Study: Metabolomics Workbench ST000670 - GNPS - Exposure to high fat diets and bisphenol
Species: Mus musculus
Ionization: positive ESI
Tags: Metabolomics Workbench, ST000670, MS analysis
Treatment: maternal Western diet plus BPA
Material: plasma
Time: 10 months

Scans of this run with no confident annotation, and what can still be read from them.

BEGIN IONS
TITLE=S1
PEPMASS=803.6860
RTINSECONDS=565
184.073 185
413.267 675
463.378 150 C29H51O4+
465.394 238 C29H53O4+
489.396 119 C31H53O4+
491.409 29
573.484 22
575.503 192
601.520 137
680.621 503 C42H82NO5+
745.648 62 C46H85N2O5+ (loss of C3H6O)
762.599 999
762.659 642 C47H88NO6+ (loss of C2H3N)
803.688 249 precursor
END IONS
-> Best ion formula, uncertain: C49H91N2O6+. Another ion of the same compound would help confirm this.

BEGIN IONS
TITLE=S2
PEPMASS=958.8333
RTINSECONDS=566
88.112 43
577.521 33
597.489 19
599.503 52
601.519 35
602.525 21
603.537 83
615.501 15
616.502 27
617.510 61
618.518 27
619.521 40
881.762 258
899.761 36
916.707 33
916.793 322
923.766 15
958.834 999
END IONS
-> Losses from the precursor: C3H9N to 899.761. Fragments with one fitting formula: 88.112 C5H14N+. No confident formula. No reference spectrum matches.

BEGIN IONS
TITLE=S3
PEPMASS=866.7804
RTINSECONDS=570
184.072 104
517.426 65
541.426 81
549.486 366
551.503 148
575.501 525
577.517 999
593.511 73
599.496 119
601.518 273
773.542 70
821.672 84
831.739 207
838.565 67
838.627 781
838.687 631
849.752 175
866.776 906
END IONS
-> Best ion formula, uncertain: C53H104NO7+.

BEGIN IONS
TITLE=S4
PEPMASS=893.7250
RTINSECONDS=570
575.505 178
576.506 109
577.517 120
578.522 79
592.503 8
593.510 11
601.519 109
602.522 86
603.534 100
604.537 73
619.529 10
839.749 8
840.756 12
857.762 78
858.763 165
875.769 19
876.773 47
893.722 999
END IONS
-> Best ion formula, uncertain: C55H98NaO7+.

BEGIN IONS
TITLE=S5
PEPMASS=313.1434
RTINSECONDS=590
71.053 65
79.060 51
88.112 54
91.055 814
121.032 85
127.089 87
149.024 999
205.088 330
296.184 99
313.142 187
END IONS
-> Fragments with one fitting formula: 91.055 C7H7+, 88.112 C5H14N+. Commonly read as 91.055 (benzyl or tropylium), though other structures fit. No confident formula. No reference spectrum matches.

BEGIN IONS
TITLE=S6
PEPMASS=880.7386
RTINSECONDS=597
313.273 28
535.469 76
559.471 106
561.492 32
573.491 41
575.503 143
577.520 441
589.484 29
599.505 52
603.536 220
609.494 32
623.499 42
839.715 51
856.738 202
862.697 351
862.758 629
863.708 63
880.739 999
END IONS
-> Best ion formula, uncertain: C56H98NO6+.

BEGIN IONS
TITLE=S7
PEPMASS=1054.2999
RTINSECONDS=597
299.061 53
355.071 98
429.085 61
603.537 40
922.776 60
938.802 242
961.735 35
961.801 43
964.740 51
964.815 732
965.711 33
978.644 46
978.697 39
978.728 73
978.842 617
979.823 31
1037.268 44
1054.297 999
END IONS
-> Likely siloxane background ion. This scan alone may not settle the call.

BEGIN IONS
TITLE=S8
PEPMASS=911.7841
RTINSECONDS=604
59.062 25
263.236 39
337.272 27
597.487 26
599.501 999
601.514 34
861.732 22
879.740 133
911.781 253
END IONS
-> Best ion formula, uncertain: C57H103N2O6+. Another ion of the same compound would help confirm this.

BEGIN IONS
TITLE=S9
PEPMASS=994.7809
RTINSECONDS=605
116.143 21
203.180 9 C15H23+
269.227 8 C20H29+
287.234 5
361.274 11 C23H37O3+
387.288 9 C25H39O3+
599.500 9 C39H67O4+
647.504 57 C43H67O4+
649.521 48 C43H69O4+
671.503 16 C45H67O4+
673.519 110 C45H69O4+
948.795 32
961.795 133
977.758 30 C65H101O6+ (loss of NH3)
979.741 5
991.584 5
994.787 999 precursor
END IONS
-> The ion is C65H104NO6+. Class: Glycerolipids.

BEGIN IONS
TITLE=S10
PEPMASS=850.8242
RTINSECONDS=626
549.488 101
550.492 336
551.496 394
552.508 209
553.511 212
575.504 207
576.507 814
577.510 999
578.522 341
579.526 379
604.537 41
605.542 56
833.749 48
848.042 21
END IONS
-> Best ion formula, uncertain: C54H108NO5+. The call may need more than this one scan.

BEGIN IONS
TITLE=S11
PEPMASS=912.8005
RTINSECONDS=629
576.505 51
577.517 230 C37H69O4+
578.517 100 C36H68NO4+
579.524 64
580.528 49 C36H70NO4+
591.534 49 C38H71O4+
603.528 105
604.530 74 C38H70NO4+
608.861 125
609.866 140
610.872 118
611.879 73
612.885 45
613.520 87 C40H69O4+
639.533 96 C42H71O4+
877.792 66
895.779 97 C58H103O6+ (loss of NH3)
912.804 999 precursor
END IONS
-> The ion is C58H106NO6+. Class: Glycerolipids. This scan alone may not settle the call.

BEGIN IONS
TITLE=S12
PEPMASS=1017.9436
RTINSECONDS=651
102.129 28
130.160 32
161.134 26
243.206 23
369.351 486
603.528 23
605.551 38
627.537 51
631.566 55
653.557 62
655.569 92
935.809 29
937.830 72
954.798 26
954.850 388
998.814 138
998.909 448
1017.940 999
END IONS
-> Fragments with one fitting formula: 130.160 C8H20N+, 102.129 C6H16N+. No confident formula. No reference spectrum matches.

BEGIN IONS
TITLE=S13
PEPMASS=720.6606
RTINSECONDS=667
135.116 29
147.117 51 C11H15+
161.132 32
175.147 22
243.211 26
257.226 21
327.228 58
369.350 757 C27H45+
370.355 142
397.382 913 C29H49+
398.385 80
579.535 96
580.539 216
695.573 999
695.647 75
720.663 426 precursor
END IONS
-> Best ion formula, uncertain: C49H86NO2+. This scan alone may not settle the call.

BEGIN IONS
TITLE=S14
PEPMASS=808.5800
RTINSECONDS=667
184.072 178
243.207 5
369.352 67
397.382 120
398.391 5
579.536 13
580.539 9 C38H71NNaO+
625.519 20
695.575 35
720.568 28
720.666 74
749.511 21 C41H75NaO8P+ (loss of C3H9N)
791.634 9
805.975 6
808.582 999 precursor
END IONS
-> Best ion formula, uncertain: C44H84NNaO8P+. This scan alone may not settle the call.

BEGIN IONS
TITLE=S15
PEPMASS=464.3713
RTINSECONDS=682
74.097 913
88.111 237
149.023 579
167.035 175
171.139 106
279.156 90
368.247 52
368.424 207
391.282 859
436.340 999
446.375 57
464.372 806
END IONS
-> Losses from the precursor: C2H4 to 436.340. Fragments with one fitting formula: 171.139 C10H19O2+, 74.097 C4H12N+. Candidate ion formulas, none certain: C28H50NO4+ (score 0.42, explains 72%). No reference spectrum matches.
